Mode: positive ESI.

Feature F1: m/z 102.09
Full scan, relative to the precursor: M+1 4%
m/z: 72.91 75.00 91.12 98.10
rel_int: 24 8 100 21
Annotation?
Best ion formula, uncertain: C5H12NO+. This scan alone may not settle the call. RT = 2408 s Energy setting: 35.

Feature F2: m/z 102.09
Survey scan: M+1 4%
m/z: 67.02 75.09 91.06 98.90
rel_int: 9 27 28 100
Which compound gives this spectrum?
Best ion formula, uncertain: C5H12NO+. This scan alone may not settle the call. RT = 2350 s Energy setting: 35.

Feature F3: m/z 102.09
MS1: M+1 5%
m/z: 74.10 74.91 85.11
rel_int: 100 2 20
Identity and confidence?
Best ion formula, uncertain: C5H12NO+. This scan alone may not settle the call. RT = 2414 s Energy setting: 35.

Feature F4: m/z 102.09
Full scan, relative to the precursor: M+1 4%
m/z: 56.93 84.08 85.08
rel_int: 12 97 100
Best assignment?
Best ion formula, uncertain: C5H12NO+. This scan alone may not settle the call. RT = 2330 s Energy setting: 35.

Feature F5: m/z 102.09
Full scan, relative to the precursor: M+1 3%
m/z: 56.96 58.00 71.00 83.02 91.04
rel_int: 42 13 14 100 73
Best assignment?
Best ion formula, uncertain: C5H12NO+. This scan alone may not settle the call. RT = 2381 s Energy setting: 35.

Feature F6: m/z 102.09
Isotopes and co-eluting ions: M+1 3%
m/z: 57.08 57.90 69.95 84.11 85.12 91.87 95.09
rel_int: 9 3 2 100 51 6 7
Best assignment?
Best ion formula, uncertain: C5H12NO+. This scan alone may not settle the call. RT = 2334 s Energy setting: 35.

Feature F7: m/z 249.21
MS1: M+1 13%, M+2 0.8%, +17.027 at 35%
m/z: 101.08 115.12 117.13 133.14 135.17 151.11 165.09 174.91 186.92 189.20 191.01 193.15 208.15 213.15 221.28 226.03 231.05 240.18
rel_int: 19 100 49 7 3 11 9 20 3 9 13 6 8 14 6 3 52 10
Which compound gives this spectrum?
Likely inorganic or metal-containing ion. This scan alone may not settle the call. RT = 2361 s Energy setting: 35.

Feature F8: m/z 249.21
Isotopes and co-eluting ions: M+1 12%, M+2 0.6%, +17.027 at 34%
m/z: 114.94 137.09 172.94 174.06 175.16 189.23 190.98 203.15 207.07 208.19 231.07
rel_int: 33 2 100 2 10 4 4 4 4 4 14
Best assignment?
Likely inorganic or metal-containing ion. This scan alone may not settle the call. RT = 2358 s Energy setting: 35.

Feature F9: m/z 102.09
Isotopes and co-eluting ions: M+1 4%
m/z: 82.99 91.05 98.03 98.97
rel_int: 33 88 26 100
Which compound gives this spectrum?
Best ion formula, uncertain: C5H12NO+. This scan alone may not settle the call. RT = 2368 s Energy setting: 35.

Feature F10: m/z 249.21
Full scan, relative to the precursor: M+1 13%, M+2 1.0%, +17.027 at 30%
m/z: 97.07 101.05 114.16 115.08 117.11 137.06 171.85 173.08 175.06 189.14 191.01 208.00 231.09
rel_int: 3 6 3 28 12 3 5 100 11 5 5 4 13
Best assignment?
Likely inorganic or metal-containing ion. This scan alone may not settle the call. RT = 2364 s Energy setting: 35.

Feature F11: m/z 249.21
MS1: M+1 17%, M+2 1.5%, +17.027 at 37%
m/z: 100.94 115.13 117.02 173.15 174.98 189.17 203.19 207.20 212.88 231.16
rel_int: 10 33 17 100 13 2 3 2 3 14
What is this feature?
Likely inorganic or metal-containing ion. This scan alone may not settle the call. RT = 2374 s Energy setting: 35.

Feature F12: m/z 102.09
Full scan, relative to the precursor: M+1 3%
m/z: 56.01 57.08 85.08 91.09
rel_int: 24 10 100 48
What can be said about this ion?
Best ion formula, uncertain: C5H12NO+. This scan alone may not settle the call. RT = 2366 s Energy setting: 35.

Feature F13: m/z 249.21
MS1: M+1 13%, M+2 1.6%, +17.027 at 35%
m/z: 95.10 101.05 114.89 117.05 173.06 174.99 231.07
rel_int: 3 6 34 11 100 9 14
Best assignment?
Likely inorganic or metal-containing ion. This scan alone may not settle the call. RT = 2356 s Energy setting: 35.

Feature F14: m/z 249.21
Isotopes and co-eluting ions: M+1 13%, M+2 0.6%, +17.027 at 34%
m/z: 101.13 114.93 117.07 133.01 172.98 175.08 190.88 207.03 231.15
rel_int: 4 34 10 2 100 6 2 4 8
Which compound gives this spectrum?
Likely inorganic or metal-containing ion. This scan alone may not settle the call. RT = 2327 s Energy setting: 35.

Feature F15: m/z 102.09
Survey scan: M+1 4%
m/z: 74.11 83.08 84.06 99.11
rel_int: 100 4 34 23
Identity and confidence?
The ion is C5H12NO+. This scan alone may not settle the call. RT = 2416 s Energy setting: 35.

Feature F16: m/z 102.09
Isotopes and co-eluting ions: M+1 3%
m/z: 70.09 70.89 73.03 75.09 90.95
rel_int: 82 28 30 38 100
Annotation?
Best ion formula, uncertain: C5H12NO+. This scan alone may not settle the call. RT = 2340 s Energy setting: 35.

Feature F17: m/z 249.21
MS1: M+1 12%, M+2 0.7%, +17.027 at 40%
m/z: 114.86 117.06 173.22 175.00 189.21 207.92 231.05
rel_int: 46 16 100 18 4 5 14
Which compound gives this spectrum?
Likely inorganic or metal-containing ion. This scan alone may not settle the call. RT = 2353 s Energy setting: 35.

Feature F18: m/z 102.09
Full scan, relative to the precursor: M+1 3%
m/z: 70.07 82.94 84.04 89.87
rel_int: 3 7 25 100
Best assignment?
Best ion formula, uncertain: C5H12NO+. This scan alone may not settle the call. RT = 2376 s Energy setting: 35.

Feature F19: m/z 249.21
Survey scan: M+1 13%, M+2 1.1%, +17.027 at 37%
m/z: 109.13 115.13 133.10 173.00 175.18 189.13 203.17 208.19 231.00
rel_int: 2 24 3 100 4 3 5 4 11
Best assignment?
Likely inorganic or metal-containing ion. This scan alone may not settle the call. RT = 2366 s Energy setting: 35.

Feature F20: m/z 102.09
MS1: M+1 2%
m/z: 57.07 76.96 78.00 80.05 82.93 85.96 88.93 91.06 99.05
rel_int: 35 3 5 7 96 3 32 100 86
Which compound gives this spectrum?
Best ion formula, uncertain: C5H12NO+. RT = 2392 s Energy setting: 35.

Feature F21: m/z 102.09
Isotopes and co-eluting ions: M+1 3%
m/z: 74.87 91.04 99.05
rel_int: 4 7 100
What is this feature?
Best ion formula, uncertain: C5H12NO+. This scan alone may not settle the call. RT = 2355 s Energy setting: 35.

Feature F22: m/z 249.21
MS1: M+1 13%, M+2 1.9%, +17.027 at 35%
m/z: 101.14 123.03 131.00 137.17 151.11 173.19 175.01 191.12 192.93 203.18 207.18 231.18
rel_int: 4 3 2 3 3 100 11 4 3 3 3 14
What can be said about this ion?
Likely inorganic or metal-containing ion. This scan alone may not settle the call. RT = 2369 s Energy setting: 35.

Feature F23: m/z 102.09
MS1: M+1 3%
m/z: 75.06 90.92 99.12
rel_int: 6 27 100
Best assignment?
Best ion formula, uncertain: C5H12NO+. This scan alone may not settle the call. RT = 2342 s Energy setting: 35.

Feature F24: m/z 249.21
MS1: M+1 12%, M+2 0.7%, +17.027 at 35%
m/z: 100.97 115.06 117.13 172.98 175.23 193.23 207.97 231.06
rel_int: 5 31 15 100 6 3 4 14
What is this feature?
Likely inorganic or metal-containing ion. This scan alone may not settle the call. RT = 2371 s Energy setting: 35.

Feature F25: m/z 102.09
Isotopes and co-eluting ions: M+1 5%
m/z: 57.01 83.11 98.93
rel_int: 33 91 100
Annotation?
Best ion formula, uncertain: C5H12NO+. RT = 2345 s Energy setting: 35.

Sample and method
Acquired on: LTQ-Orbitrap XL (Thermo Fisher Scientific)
Sample metadata: blank or medium control
Project: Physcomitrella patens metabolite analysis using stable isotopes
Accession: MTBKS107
